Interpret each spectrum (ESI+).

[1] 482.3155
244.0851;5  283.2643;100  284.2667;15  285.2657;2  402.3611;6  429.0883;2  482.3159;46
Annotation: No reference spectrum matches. Candidate ion formulas, none certain: C23H48NO7S+, score 0.24. RT = 5.3 min

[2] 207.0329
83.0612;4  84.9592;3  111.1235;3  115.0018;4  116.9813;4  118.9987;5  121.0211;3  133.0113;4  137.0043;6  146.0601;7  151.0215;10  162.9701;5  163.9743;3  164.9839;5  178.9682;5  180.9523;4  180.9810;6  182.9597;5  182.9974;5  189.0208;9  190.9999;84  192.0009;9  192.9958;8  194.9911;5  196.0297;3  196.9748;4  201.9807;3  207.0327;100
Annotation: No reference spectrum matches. Formula: undetermined. By mass alone: 115.0018 C4H3O4+. RT = 5.4 min

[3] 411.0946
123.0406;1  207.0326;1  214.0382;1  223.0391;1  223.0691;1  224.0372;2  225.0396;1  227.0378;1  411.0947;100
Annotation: Ion formula probably C20H15F3N2NaO3+. Another ion of the same compound would help confirm this. Estimated probability 0.78. RT = 5.5 min

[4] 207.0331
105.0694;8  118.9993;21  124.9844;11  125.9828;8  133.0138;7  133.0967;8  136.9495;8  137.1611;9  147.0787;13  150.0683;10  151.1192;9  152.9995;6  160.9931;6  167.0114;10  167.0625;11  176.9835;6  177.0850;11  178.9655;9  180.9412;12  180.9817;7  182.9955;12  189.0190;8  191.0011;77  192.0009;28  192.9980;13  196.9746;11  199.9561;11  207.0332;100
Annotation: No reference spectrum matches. Formula: undetermined. RT = 5.7 min

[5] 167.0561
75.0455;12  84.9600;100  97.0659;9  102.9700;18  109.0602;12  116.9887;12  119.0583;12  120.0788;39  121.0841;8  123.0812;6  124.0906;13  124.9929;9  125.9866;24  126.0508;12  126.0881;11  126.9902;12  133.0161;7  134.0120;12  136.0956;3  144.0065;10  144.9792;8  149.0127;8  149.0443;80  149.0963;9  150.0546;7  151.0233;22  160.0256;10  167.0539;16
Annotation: Reads as siloxane background ion. This scan alone may not settle the call. Estimated probability 0.93. RT = 5.5 min

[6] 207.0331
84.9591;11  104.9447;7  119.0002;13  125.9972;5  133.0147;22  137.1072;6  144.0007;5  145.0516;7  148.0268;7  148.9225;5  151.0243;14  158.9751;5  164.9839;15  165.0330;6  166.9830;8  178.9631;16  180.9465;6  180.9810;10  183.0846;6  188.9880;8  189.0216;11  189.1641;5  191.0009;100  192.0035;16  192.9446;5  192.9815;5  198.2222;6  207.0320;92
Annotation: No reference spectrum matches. Formula: undetermined. Precursor loses H2O to 189.0216. RT = 5.5 min

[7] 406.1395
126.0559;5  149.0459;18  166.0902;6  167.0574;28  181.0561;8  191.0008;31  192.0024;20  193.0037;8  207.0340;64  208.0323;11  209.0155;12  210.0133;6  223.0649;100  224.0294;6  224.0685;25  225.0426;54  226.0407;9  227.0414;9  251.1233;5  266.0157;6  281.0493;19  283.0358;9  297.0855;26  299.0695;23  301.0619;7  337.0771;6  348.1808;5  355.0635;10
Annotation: Reads as siloxane background ion. Estimated probability 0.95. RT = 5.5 min

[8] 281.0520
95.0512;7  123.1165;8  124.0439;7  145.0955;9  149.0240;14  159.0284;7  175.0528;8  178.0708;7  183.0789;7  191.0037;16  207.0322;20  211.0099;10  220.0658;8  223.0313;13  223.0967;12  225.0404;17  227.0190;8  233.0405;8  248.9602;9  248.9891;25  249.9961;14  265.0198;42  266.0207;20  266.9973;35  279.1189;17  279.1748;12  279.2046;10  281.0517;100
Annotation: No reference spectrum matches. Formula: undetermined. Precursor loses 3 H2O to 227.0190. RT = 5.5 min

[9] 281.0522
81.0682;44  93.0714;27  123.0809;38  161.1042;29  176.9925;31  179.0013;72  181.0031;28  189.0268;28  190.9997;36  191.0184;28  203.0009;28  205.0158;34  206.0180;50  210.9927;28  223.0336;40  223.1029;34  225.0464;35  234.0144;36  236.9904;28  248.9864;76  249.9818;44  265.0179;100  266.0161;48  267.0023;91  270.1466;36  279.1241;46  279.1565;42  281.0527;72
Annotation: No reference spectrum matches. Formula: undetermined. RT = 5.6 min

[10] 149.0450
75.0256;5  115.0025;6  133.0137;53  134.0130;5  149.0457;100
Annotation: Ion formula probably C5H9O5+. This scan alone may not settle the call. Estimated probability 0.86. RT = 5.4 min

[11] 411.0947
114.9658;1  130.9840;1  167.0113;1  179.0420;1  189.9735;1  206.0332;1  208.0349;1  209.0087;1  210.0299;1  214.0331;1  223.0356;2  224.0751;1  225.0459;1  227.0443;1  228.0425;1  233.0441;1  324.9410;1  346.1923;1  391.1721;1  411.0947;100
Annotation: Ion formula probably C20H15F3N2NaO3+. Another ion of the same compound would help confirm this. Estimated probability 0.77. RT = 5.4 min

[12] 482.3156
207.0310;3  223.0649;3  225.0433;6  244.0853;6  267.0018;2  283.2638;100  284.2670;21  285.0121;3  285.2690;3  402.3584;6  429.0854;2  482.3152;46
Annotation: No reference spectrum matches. Candidate ion formulas, none certain: C23H48NO7S+, score 0.16. RT = 5.4 min

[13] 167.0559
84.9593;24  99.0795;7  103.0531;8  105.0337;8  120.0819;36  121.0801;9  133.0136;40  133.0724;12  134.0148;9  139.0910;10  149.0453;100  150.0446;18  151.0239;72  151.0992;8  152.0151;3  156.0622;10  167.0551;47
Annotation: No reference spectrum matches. Formula: undetermined. Precursor loses H2O to 149.0453. RT = 5.4 min

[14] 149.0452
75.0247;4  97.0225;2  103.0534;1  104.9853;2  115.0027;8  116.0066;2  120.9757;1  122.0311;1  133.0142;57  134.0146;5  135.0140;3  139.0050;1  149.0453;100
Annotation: Ion formula C5H9O5+; adduct and structure open. This scan alone may not settle the call. Estimated probability 0.94. RT = 5.4 min

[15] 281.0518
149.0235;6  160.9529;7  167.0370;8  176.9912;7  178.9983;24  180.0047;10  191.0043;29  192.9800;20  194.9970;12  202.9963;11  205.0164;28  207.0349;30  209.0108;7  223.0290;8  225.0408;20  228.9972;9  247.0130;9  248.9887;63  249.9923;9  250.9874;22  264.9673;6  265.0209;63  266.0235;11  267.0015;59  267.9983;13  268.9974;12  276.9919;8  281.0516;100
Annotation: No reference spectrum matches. Formula: undetermined. RT = 5.4 min

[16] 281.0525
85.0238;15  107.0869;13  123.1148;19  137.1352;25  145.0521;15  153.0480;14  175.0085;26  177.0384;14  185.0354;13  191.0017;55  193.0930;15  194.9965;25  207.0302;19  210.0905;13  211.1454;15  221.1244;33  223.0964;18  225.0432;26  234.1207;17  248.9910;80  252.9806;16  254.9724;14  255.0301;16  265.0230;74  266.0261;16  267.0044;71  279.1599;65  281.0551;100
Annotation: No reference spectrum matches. Formula: undetermined. RT = 5.7 min

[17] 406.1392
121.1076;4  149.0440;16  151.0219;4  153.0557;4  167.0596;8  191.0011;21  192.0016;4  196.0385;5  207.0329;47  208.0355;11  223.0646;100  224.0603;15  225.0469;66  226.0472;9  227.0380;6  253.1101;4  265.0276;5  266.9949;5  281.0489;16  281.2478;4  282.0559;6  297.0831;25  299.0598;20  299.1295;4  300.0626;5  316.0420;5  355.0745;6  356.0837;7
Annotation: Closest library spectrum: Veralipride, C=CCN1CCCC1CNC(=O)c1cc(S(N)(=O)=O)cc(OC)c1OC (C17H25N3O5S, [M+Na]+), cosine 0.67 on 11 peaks; too weak to name it. Formula: undetermined. RT = 5.5 min

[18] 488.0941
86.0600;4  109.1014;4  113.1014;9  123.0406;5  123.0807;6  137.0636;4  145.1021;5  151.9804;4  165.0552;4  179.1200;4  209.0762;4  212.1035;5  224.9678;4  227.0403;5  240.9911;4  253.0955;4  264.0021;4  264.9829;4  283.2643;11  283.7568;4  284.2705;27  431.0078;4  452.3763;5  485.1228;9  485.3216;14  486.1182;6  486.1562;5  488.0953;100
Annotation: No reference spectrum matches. Formula: undetermined. By mass alone: 145.1021 C11H13+, 109.1014 C8H13+, 86.0600 C4H8NO+. RT = 5.3 min

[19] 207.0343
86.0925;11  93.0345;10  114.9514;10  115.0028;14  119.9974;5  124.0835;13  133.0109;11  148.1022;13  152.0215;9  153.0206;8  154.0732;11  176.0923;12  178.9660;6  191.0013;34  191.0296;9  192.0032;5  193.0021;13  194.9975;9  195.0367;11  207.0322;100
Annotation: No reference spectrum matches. Formula: undetermined. By mass alone: 115.0028 C4H3O4+, 93.0345 C6H5O+. RT = 5.3 min

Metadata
Species: Eggerthella lenta
MS platform: maXis
Preparation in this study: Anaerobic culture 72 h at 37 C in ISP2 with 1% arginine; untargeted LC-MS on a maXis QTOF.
Setting: anaerobic, 37 C
Time: 72 h
Method: maXis
Medium: ISP2 with 1% arginine
Strain: DSM2243DSMZ
Data set: UCSF E lenta cultures of 30 isolates
